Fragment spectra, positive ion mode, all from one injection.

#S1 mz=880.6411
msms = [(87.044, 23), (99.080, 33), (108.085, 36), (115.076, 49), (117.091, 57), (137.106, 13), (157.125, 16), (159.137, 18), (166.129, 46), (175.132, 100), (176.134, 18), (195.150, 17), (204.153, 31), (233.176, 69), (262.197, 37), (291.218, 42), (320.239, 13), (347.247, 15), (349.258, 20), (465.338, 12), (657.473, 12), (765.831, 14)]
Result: Small ions: 117.091 C6H13O2+, 115.076 C6H11O2+, 99.080 C6H11O+, 87.044 C4H7O2+. RT = 539 s

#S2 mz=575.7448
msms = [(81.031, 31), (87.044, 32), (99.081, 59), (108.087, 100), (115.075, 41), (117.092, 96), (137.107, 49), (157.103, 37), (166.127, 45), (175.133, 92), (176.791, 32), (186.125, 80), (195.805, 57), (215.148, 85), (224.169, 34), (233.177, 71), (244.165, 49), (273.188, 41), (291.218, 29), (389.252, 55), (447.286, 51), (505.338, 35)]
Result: Small ions: 137.107 C8H13N2+, 99.081 C6H11O+, 87.044 C4H7O2+. RT = 531 s

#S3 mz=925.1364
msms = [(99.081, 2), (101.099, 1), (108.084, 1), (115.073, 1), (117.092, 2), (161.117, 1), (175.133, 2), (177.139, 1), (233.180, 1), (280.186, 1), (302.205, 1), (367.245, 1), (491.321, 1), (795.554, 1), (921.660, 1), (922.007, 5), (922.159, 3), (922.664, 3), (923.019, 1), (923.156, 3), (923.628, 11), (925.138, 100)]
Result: Small ions: 161.117 C8H17O3+. RT = 534 s

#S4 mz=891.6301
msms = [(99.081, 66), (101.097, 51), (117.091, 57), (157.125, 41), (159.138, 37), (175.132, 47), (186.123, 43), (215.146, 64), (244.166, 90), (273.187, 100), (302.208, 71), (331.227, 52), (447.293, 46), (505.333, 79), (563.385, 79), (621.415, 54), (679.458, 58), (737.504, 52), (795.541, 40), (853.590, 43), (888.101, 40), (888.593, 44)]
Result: Small ions: 159.138 C9H19O2+, 117.091 C6H13O2+. RT = 536 s

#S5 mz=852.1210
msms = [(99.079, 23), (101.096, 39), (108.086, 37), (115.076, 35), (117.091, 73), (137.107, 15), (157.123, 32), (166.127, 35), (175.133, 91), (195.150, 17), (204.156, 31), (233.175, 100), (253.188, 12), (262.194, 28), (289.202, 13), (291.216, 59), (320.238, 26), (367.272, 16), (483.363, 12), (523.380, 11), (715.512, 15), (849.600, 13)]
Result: Small ions: 137.107 C8H13N2+, 117.091 C6H13O2+. RT = 527 s

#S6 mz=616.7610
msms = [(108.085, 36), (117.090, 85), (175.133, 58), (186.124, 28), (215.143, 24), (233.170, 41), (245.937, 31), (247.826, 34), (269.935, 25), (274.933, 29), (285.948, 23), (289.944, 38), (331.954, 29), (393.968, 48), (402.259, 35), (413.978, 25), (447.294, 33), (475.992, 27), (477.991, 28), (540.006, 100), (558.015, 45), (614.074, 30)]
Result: Likely inorganic or metal-containing ion. A better scan would help confirm this. RT = 533 s

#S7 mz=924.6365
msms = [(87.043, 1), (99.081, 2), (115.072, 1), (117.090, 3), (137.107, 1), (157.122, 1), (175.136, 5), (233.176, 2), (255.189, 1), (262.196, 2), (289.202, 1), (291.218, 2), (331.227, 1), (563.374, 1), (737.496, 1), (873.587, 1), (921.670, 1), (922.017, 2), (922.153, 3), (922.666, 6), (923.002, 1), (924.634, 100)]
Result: Small ions: 157.122 C9H17O2+, 137.107 C8H13N2+, 99.081 C6H11O+, 87.043 C4H7O2+. RT = 533 s

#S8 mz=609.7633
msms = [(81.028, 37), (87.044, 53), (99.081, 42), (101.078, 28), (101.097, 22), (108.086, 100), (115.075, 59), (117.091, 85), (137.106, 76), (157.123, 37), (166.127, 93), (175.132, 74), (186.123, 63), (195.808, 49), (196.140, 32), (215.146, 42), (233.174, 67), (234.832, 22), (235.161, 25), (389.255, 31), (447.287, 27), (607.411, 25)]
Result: Small ions: 117.091 C6H13O2+, 99.081 C6H11O+, 87.044 C4H7O2+. RT = 534 s

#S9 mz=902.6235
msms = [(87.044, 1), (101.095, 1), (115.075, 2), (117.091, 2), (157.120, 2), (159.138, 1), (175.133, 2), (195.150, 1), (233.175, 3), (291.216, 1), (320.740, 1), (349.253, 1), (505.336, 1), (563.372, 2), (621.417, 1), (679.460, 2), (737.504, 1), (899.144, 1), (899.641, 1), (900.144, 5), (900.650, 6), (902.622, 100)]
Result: Small ions: 159.138 C9H19O2+, 117.091 C6H13O2+, 87.044 C4H7O2+. RT = 538 s

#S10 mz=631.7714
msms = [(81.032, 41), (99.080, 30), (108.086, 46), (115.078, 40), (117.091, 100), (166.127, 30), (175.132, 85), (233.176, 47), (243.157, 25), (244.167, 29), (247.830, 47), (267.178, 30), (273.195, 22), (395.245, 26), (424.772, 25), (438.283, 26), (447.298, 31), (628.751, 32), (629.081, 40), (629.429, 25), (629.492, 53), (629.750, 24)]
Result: Small ions: 117.091 C6H13O2+. RT = 532 s

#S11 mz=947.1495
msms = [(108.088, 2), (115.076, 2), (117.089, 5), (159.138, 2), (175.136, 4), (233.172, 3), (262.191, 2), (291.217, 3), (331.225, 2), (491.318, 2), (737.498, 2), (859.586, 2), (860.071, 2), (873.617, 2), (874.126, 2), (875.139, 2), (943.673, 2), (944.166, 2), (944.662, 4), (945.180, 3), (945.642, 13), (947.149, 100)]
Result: Small ions: 159.138 C9H19O2+, 115.076 C6H11O2+. RT = 531 s

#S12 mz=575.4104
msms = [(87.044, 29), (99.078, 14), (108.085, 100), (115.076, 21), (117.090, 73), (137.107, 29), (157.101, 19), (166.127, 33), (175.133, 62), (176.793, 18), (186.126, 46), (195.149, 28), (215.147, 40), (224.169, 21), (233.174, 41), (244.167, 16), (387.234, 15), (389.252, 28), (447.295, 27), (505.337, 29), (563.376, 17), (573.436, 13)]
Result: Small ions: 157.101 C12H13+, 137.107 C8H13N2+, 115.076 C6H11O2+, 87.044 C4H7O2+. RT = 529 s

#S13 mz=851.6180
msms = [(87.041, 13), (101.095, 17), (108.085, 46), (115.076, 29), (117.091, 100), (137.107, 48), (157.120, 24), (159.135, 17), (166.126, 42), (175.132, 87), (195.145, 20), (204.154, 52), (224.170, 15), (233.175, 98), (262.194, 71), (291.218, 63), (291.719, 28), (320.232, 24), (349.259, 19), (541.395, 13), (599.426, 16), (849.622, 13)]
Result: Small ions: 137.107 C8H13N2+, 117.091 C6H13O2+, 115.076 C6H11O2+. RT = 527 s

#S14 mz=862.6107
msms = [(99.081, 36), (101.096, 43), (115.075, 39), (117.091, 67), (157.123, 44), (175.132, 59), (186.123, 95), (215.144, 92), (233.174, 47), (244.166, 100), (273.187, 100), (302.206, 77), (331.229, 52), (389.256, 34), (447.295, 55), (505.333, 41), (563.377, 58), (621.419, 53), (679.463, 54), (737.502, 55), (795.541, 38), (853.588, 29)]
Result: Small ions: 157.123 C9H17O2+, 117.091 C6H13O2+, 115.075 C6H11O2+, 101.096 C6H13O+, 99.081 C6H11O+. RT = 528 s

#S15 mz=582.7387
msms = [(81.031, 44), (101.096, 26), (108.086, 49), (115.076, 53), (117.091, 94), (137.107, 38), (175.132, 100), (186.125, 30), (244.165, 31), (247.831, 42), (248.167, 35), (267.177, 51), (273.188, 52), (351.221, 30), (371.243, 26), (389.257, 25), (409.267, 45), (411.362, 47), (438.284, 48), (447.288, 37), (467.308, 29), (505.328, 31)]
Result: Small ions: 137.107 C8H13N2+, 117.091 C6H13O2+. RT = 527 s

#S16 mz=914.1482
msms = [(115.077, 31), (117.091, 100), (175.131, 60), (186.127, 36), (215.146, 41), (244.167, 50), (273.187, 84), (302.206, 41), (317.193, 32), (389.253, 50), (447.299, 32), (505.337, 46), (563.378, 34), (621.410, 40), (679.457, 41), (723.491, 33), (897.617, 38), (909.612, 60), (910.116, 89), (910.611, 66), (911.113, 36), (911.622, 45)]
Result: Small ions: 117.091 C6H13O2+. RT = 534 s

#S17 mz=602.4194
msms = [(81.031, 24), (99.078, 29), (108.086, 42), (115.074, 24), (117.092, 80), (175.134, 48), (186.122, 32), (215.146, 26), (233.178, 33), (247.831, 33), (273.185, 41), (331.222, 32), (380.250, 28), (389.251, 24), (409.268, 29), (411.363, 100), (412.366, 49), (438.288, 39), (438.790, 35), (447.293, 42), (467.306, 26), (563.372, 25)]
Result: No annotation. RT = 538 s

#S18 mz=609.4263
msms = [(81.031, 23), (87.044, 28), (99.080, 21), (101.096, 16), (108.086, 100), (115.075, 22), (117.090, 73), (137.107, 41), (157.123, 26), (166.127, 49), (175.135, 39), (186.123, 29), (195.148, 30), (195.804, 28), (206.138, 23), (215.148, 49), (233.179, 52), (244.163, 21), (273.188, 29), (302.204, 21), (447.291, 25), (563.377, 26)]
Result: Small ions: 137.107 C8H13N2+, 99.080 C6H11O+, 87.044 C4H7O2+. RT = 535 s

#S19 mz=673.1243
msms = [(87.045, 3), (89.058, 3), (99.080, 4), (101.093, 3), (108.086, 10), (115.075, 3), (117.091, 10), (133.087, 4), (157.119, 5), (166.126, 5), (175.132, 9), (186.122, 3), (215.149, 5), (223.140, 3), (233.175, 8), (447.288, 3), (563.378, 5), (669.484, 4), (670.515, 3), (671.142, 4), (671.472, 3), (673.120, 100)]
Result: Small ions: 117.091 C6H13O2+, 115.075 C6H11O2+, 99.080 C6H11O+, 87.045 C4H7O2+. RT = 537 s

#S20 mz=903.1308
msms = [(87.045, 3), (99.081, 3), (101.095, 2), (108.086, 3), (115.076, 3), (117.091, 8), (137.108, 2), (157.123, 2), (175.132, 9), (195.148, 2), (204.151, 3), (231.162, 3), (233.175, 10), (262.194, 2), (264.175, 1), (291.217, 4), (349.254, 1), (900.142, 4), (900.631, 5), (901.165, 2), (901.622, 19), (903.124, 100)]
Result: Small ions: 117.091 C6H13O2+, 99.081 C6H11O+. RT = 535 s

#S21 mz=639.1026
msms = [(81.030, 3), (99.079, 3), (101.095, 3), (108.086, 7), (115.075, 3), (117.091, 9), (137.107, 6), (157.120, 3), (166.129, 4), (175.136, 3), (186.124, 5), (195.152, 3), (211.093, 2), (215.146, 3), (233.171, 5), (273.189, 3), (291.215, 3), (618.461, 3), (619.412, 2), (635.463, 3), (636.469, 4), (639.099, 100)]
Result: Small ions: 137.107 C8H13N2+, 117.091 C6H13O2+, 115.075 C6H11O2+. RT = 530 s

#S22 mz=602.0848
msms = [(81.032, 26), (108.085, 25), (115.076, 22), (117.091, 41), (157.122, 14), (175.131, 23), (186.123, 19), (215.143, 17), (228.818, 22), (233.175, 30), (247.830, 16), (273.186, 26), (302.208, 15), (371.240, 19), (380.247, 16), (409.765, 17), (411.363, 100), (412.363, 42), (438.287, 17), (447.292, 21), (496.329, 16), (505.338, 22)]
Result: Small ions: 157.122 C9H17O2+, 117.091 C6H13O2+, 115.076 C6H11O2+. RT = 539 s
